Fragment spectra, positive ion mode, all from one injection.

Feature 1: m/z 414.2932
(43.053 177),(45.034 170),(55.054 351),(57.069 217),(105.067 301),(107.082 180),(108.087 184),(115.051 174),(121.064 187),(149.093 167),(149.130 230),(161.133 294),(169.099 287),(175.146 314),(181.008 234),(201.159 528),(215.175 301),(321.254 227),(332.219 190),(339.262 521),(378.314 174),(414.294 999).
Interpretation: Tentative composition C26H40NO3+. Another ion of the same compound would help confirm this. Estimated probability 0.68. It comes off at 11.3 min. Collision energy 20.
Peak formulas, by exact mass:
  43.053 C3H7+
  45.034 C2H5O+
  55.054 C4H7+
  57.069 C4H9+
  121.064 C8H9O+
  149.130 C11H17+
  161.133 C12H17+
  169.099 C13H13+
  175.146 C13H19+
  321.254 C24H33+
  332.219 C20H30NO3+
  414.294 C26H40NO3+ precursor

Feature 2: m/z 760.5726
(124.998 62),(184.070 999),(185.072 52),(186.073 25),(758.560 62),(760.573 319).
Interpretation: Tentative composition C42H83NO8P+. A better scan would help confirm this. It comes off at 11.3 min. Collision energy 20.

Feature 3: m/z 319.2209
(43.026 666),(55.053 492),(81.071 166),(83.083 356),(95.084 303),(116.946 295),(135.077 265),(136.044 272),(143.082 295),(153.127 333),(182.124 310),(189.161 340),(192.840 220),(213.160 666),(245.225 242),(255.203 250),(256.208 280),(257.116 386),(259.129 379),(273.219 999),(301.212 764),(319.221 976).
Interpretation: Mass differences fit H2O to 301.212, CH2O2 to 273.219. Fragments with one fitting formula: 81.071 C6H9+, 55.053 C4H7+. No confident formula. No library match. It comes off at 11.3 min. Collision energy 20.

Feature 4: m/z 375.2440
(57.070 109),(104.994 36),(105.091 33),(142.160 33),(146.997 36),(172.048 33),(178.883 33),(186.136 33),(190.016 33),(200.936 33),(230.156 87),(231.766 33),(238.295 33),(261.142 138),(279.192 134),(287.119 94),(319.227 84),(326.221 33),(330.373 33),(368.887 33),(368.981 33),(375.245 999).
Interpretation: Fragments with one fitting formula: 142.160 C9H20N+, 105.091 C5H13O2+, 57.070 C4H9+. No confident formula. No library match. It comes off at 11.3 min. Collision energy 20.

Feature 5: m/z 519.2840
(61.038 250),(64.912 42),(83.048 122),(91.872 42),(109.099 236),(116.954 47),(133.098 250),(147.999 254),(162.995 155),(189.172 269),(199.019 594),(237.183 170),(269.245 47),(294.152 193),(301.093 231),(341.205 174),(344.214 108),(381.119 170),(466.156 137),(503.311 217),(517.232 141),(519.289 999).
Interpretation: Tentative composition C27H44NaO8+. A better scan would help confirm this. Estimated probability 0.79. It comes off at 11.3 min. Collision energy 20.
Peak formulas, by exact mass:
  269.245 C17H33O2+
  301.093 C13H17O8+
  341.205 C20H30NaO3+
  519.289 C27H44NaO8+ precursor

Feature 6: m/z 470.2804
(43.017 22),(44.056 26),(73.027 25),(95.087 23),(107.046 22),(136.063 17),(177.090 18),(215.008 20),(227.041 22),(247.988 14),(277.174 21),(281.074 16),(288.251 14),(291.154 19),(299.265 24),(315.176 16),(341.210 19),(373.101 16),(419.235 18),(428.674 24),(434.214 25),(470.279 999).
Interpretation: Fragments with one fitting formula: 73.027 C3H5O2+, 43.017 C2H3O+. No confident formula. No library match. It comes off at 11.3 min. Collision energy 20.

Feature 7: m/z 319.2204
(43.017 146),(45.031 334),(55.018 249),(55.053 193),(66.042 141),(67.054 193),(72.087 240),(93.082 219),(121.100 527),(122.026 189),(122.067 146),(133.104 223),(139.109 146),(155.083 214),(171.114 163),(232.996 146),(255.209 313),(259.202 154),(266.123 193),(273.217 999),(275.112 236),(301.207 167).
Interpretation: Mass differences fit CH2O2 to 273.217, C2H4O2 to 259.202. Fragments with one fitting formula: 55.053 C4H7+, 55.018 C3H3O+, 43.017 C2H3O+. No confident formula. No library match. It comes off at 11.3 min. Collision energy 20.

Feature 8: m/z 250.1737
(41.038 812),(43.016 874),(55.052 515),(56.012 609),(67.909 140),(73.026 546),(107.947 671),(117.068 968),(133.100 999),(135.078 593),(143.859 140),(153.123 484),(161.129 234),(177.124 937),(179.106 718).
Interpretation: Tentative composition C13H25NNaO2+. Another ion of the same compound would help confirm this. Estimated probability 0.54. It comes off at 11.3 min. Collision energy 20.
Peak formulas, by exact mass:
  41.038 C3H5+
  43.016 C2H3O+
  56.012 C2H2NO+
  153.123 C8H18NaO+
  177.124 C10H18NaO+

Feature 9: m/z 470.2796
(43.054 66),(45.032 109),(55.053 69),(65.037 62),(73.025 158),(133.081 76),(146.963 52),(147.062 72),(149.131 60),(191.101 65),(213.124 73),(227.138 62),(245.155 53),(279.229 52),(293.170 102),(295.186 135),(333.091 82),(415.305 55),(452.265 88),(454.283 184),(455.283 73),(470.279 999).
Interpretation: Fragments with one fitting formula: 55.053 C4H7+, 45.032 C2H5O+, 43.054 C3H7+. No confident formula. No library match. It comes off at 11.3 min. Collision energy 20.

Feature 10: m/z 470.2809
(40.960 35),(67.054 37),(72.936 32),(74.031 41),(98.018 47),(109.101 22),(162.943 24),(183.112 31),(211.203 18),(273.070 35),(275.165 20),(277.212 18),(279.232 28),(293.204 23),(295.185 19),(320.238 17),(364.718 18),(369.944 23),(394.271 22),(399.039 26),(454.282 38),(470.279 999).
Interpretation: Fragments with one fitting formula: 109.101 C8H13+. No confident formula. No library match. It comes off at 11.3 min. Collision energy 20.

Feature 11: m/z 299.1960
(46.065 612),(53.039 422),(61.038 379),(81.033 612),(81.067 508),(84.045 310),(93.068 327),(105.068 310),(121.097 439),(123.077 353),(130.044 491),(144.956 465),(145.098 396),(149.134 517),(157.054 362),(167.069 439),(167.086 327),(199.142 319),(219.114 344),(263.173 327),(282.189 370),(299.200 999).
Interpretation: Tentative composition C20H27O2+. A better scan would help confirm this. Some main peaks are unassigned, so the spectrum may be mixed. It comes off at 11.3 min. Collision energy 20.

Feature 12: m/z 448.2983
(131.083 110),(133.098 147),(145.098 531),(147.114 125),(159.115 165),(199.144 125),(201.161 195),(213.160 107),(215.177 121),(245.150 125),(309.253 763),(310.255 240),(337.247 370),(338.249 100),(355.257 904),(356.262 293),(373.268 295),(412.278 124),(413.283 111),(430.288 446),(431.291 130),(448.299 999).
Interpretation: Ion formula C26H42NO5+; adduct and structure open. A better scan would help confirm this. It comes off at 11.3 min. Collision energy 20.

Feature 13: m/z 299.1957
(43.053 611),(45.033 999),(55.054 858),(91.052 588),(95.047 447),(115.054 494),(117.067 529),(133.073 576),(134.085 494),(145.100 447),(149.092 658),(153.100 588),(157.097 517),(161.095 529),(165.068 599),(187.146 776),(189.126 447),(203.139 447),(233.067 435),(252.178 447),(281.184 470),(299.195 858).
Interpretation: Mass differences fit H2O to 281.184. Formula candidates: C15H27N2O4+, score 0.76. If right, neutral C15H26N2O4, [M+H]+. If C15H27N2O4+: fragments: 281.184 C15H25N2O3+, 203.139 C9H19N2O3+, 189.126 C13H17O+, 187.146 C14H19+, 161.095 C11H13O+, 157.097 C7H13N2O2+, 153.100 C8H13N2O+, 149.092 C5H13N2O3+, 145.100 C11H13+, 115.054 C9H7+, 95.047 C6H7O+, 91.052 C7H7+, 55.054 C4H7+, 45.033 C2H5O+, 43.053 C3H7+. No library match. It comes off at 11.3 min. Collision energy 20.

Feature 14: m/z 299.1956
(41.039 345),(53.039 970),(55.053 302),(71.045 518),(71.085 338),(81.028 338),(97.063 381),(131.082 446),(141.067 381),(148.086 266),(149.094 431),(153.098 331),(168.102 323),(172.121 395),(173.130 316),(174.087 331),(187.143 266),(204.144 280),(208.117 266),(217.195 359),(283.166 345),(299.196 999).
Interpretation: Tentative composition C20H27O2+. A better scan would help confirm this. Estimated probability 0.78. It comes off at 11.3 min. Collision energy 20.
Chance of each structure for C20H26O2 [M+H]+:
  Norethynodrel, C#CC1(O)CCC2C3CCC4=C(CCC(=O)C4)C3CCC21C, p=0.06
  Norethindrone, C#CC1(O)CCC2C3CCC4=CC(=O)CCC4C3CCC21C, p=0.06
  none of these, p=0.88
Peak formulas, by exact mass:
  41.039 C3H5+
  53.039 C4H5+
  55.053 C4H7+
  71.085 C5H11+
  97.063 C6H9O+
  141.067 C11H9+
  149.094 C10H13O+
  173.130 C13H17+
  217.195 C16H25+
  283.166 C19H23O2+
  299.196 C20H27O2+ precursor

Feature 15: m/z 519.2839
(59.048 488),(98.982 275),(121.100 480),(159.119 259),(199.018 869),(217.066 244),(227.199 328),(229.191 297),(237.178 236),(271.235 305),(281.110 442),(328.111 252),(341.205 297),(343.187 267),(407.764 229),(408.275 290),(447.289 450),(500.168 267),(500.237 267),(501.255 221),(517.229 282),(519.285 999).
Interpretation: Tentative composition C27H44NaO8+. A better scan would help confirm this. Estimated probability 0.79. It comes off at 11.3 min. Collision energy 20.
Peak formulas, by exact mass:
  59.048 C3H7O+
  227.199 C14H27O2+
  341.205 C20H30NaO3+
  343.187 C19H28NaO4+
  519.285 C27H44NaO8+ precursor

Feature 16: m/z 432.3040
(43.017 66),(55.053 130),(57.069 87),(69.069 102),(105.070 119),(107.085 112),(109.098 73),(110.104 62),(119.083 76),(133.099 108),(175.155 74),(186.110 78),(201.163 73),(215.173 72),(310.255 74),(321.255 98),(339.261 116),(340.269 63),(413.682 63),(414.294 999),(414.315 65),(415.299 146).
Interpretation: Tentative composition C26H42NO4+. Estimated probability 0.57. It comes off at 11.3 min. Collision energy 20.
Peak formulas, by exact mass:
  43.017 C2H3O+
  55.053 C4H7+
  57.069 C4H9+
  69.069 C5H9+
  105.070 C8H9+
  107.085 C8H11+
  119.083 C9H11+
  133.099 C10H13+
  186.110 C9H16NO3+
  201.163 C15H21+
  310.255 C22H32N+
  321.255 C24H33+
  414.294 C26H40NO3+

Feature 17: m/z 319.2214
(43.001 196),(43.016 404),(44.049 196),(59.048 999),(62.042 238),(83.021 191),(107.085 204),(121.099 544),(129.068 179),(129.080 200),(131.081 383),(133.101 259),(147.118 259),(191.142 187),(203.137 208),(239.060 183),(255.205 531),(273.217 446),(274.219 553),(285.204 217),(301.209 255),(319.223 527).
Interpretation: Ion formula C20H31O3+; adduct and structure open. A better scan would help confirm this. It comes off at 11.3 min. Collision energy 20.

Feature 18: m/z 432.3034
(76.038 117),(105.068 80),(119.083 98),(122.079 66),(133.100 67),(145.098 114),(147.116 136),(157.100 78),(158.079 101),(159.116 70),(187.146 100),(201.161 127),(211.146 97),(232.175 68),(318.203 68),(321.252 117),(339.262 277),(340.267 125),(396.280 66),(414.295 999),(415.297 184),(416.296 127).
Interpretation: Ion formula C26H42NO4+; adduct and structure open. A better scan would help confirm this. Estimated probability 0.97. It comes off at 11.3 min. Collision energy 20.
Peak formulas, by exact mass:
  76.038 C2H6NO2+
  105.068 C8H9+
  122.079 C4H12NO3+
  133.100 C10H13+
  147.116 C11H15+
  157.100 C12H13+
  158.079 C7H12NO3+
  159.116 C12H15+
  187.146 C14H19+
  201.161 C15H21+
  211.146 C16H19+
  318.203 C19H28NO3+
  321.252 C24H33+
  414.295 C26H40NO3+

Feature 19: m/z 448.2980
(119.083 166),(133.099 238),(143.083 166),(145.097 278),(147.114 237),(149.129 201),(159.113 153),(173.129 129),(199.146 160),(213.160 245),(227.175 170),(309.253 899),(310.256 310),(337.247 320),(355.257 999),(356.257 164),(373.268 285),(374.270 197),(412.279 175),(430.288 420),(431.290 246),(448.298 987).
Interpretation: Ion formula C26H42NO5+; adduct and structure open. A better scan would help confirm this. It comes off at 11.3 min. Collision energy 20.

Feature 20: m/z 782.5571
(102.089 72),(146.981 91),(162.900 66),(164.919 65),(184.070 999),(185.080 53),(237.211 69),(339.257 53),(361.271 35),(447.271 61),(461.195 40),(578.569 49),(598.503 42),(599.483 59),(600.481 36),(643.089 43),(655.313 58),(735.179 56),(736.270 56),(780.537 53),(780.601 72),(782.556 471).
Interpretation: Tentative composition C42H82NNaO8P+. Estimated probability 0.68. It comes off at 11.3 min. Collision energy 20.
Peak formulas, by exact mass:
  102.089 C5H12NO+
  146.981 C2H5NaO4P+
  185.080 C9H13O4+
  782.556 C42H82NNaO8P+ precursor

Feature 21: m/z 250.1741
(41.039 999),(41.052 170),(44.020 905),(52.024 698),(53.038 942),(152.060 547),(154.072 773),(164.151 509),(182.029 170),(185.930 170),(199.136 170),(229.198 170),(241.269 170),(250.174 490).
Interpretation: Tentative composition C13H25NNaO2+. Another ion of the same compound would help confirm this. Some main peaks are unassigned, so the spectrum may be mixed. It comes off at 11.3 min. Collision energy 20.

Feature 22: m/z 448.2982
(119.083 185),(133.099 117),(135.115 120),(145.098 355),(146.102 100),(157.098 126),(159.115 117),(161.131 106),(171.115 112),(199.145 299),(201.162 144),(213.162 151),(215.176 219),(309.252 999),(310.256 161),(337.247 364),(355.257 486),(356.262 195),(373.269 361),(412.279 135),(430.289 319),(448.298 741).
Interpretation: Likely formula C26H41NO5 ([M+H]+, ion C26H42NO5+). Estimated probability 0.91. It comes off at 11.3 min. Collision energy 20.
Chance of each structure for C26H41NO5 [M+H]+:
  CC(CCC(=O)NCC(=O)O)C1CCC2C3CCC4CC(O)CCC4(C)C3CC(=O)C12C (in silico), p=0.14
  none of these, p=0.86
Peak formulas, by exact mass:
  119.083 C9H11+
  133.099 C10H13+
  135.115 C10H15+
  159.115 C12H15+
  161.131 C12H17+
  171.115 C13H15+
  199.145 C15H19+
  201.162 C15H21+
  213.162 C16H21+
  215.176 C16H23+
  337.247 C24H33O+
  355.257 C24H35O2+
  373.269 C24H37O3+
  412.279 C26H38NO3+
  430.289 C26H40NO4+
  448.298 C26H42NO5+ precursor

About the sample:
Species: Homo sapiens
MS platform: Bruker TIMS tof MS
Extract: untreated raw urine
Material: urine
Sample: sample source: Urine; chromatography: Reversed phase; Bruker Intensity Solo 1.8 C18-2 (2.1 × 100 mm 1.8 μm 90 Å)
Study: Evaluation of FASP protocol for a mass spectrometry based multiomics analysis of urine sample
